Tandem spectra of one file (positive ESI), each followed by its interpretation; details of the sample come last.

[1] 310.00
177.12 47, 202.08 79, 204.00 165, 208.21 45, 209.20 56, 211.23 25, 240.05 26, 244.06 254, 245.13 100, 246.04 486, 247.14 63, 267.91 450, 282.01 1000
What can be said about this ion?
Reads as inorganic or metal-containing ion. This scan alone may not settle the call. RT = 56.3 min CE 35.

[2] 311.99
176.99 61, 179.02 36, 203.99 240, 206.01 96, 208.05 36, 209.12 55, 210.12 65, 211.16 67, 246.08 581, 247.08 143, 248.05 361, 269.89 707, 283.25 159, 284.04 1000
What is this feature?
Reads as inorganic or metal-containing ion. This scan alone may not settle the call. RT = 56.3 min CE 35.

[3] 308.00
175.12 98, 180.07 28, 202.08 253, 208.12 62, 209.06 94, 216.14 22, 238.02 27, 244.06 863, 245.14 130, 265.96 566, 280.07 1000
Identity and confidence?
Reads as inorganic or metal-containing ion. This scan alone may not settle the call. RT = 56.3 min CE 35.

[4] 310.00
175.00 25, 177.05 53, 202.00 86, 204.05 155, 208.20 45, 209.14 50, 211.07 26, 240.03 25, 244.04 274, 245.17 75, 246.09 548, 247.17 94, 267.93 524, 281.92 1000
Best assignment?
Reads as inorganic or metal-containing ion. This scan alone may not settle the call. RT = 56.3 min CE 35.

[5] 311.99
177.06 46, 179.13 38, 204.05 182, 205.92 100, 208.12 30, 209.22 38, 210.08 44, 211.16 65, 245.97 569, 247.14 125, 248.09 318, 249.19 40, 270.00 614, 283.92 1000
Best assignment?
Reads as inorganic or metal-containing ion. This scan alone may not settle the call. RT = 56.3 min CE 35.

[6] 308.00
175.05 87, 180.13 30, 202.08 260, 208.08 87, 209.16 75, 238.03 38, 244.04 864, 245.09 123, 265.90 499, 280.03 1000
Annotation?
Reads as inorganic or metal-containing ion. This scan alone may not settle the call. RT = 56.3 min CE 35.

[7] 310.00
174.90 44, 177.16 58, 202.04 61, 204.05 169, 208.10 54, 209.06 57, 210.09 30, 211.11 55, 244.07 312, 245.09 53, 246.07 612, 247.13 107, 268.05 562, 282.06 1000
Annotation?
Reads as inorganic or metal-containing ion. This scan alone may not settle the call. RT = 56.3 min CE 35.

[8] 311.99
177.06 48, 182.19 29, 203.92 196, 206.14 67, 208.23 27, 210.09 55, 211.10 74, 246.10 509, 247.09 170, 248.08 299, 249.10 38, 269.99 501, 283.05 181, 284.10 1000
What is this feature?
Reads as inorganic or metal-containing ion. This scan alone may not settle the call. RT = 56.3 min CE 35.

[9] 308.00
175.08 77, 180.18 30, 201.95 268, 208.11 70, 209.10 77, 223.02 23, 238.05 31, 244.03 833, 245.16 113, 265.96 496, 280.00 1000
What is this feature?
Reads as inorganic or metal-containing ion. This scan alone may not settle the call. RT = 56.4 min CE 35.

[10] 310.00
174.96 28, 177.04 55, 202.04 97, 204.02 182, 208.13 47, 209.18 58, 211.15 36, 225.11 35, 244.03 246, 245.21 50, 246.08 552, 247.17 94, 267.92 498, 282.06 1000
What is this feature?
Reads as inorganic or metal-containing ion. This scan alone may not settle the call. RT = 56.4 min CE 35.

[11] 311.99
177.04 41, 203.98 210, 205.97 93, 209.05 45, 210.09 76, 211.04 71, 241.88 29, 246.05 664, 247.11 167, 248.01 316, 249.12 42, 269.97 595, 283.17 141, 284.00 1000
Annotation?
Reads as inorganic or metal-containing ion. This scan alone may not settle the call. RT = 56.4 min CE 35.

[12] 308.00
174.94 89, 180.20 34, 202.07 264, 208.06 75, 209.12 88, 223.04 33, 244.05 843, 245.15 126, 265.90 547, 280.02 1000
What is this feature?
Reads as inorganic or metal-containing ion. This scan alone may not settle the call. RT = 56.4 min CE 35.

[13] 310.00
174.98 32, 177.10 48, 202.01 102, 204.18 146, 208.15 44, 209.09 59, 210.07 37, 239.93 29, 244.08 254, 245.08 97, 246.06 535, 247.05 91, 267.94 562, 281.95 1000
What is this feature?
Reads as inorganic or metal-containing ion. This scan alone may not settle the call. RT = 56.4 min CE 35.

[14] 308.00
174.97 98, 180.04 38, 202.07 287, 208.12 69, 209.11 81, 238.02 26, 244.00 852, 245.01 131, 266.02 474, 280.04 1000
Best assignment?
Reads as inorganic or metal-containing ion. This scan alone may not settle the call. RT = 56.4 min CE 35.

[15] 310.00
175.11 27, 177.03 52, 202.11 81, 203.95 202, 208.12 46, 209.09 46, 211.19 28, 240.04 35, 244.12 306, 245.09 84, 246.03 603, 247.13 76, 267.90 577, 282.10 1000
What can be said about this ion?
Reads as inorganic or metal-containing ion. This scan alone may not settle the call. RT = 56.4 min CE 35.

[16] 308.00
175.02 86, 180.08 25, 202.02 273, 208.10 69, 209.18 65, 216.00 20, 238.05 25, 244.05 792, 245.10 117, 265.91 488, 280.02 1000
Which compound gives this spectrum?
Reads as inorganic or metal-containing ion. This scan alone may not settle the call. RT = 56.4 min CE 35.

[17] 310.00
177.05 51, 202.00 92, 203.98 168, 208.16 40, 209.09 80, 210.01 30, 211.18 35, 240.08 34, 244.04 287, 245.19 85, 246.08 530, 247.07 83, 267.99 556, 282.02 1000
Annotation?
Reads as inorganic or metal-containing ion. This scan alone may not settle the call. RT = 56.4 min CE 35.

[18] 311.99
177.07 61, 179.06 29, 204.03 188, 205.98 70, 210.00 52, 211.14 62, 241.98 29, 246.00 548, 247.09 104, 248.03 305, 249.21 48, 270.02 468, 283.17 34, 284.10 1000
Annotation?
Reads as inorganic or metal-containing ion. This scan alone may not settle the call. RT = 56.4 min CE 35.

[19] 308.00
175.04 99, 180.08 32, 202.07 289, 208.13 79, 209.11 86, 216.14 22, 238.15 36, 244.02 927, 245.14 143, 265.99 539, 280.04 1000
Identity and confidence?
Reads as inorganic or metal-containing ion. This scan alone may not settle the call. RT = 56.5 min CE 35.

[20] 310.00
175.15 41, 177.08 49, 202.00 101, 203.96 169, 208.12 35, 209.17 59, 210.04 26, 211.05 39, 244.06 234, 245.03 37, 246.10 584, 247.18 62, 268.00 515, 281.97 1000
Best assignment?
Reads as inorganic or metal-containing ion. This scan alone may not settle the call. RT = 56.5 min CE 35.

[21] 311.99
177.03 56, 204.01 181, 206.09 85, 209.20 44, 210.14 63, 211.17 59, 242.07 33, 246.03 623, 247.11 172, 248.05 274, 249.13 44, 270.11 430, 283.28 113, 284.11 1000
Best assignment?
Reads as inorganic or metal-containing ion. This scan alone may not settle the call. RT = 56.5 min CE 35.

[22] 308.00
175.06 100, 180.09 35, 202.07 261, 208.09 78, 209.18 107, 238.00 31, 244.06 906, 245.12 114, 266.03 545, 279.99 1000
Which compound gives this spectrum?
Reads as inorganic or metal-containing ion. This scan alone may not settle the call. RT = 56.5 min CE 35.

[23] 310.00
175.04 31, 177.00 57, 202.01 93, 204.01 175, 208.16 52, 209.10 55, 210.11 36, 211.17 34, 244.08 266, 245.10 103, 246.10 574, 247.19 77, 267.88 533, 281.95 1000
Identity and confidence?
Reads as inorganic or metal-containing ion. This scan alone may not settle the call. RT = 56.5 min CE 35.

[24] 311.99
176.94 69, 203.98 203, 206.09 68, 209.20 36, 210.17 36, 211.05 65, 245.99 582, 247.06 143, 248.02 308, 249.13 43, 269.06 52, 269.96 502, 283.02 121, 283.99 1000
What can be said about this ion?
Reads as inorganic or metal-containing ion. This scan alone may not settle the call. RT = 56.5 min CE 35.

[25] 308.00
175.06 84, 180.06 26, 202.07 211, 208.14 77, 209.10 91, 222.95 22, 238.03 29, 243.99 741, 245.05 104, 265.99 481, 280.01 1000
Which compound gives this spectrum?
Reads as inorganic or metal-containing ion. This scan alone may not settle the call. RT = 56.5 min CE 35.

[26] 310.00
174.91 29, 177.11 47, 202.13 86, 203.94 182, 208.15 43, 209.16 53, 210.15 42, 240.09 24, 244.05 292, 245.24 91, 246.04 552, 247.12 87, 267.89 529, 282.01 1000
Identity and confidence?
Reads as inorganic or metal-containing ion. This scan alone may not settle the call. RT = 56.5 min CE 35.

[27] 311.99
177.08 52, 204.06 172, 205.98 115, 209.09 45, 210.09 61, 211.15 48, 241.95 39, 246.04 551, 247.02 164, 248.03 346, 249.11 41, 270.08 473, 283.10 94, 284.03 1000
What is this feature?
Reads as inorganic or metal-containing ion. This scan alone may not settle the call. RT = 56.5 min CE 35.

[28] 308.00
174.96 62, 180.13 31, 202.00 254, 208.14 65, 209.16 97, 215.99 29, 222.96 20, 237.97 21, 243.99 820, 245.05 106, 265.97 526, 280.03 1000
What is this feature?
Reads as inorganic or metal-containing ion. This scan alone may not settle the call. RT = 56.5 min CE 35.

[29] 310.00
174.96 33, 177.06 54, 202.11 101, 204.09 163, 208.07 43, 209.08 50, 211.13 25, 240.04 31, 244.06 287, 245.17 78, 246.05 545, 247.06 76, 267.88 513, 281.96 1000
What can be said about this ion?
Reads as inorganic or metal-containing ion. This scan alone may not settle the call. RT = 56.5 min CE 35.

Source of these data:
Organism listed for the study: Brassica oleracea var. capitata
Acquired on: LTQ-FT (Thermo Fisher Scientific)
Sample metadata: tissue: leaf; cultivar: Satsukiou; organism: Brassica oleracea var. capitata
Dataset: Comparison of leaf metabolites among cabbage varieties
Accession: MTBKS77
